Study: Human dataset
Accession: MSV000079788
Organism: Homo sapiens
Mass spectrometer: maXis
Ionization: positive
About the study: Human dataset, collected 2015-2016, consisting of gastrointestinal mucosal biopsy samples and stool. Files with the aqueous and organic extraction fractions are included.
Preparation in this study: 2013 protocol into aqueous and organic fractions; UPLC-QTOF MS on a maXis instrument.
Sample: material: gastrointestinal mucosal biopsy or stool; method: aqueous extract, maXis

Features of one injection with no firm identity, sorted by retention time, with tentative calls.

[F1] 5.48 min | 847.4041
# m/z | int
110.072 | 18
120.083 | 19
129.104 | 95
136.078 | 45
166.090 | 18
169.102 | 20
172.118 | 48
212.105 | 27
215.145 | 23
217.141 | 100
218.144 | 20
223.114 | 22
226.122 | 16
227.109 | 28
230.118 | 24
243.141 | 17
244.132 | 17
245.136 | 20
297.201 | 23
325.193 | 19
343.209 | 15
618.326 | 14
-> Low-mass fragments fit 172.118 C6H14N5O+, 169.102 C13H13+.

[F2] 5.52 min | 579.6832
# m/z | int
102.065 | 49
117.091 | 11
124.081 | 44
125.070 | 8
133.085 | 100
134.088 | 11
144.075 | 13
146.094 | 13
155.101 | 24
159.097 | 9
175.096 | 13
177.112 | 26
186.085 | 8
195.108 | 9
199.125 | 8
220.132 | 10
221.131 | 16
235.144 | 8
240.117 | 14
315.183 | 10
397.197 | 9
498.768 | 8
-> Low-mass fragments fit 144.075 C5H10N3O2+, 102.065 C3H8N3O+.

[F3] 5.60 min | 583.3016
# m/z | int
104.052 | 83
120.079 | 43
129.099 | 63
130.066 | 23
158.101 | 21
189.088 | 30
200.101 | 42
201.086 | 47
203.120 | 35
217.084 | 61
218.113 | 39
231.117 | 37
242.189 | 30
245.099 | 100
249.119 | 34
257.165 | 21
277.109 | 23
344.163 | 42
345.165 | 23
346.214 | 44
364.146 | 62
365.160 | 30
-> Low-mass fragments fit 130.066 C9H8N+.
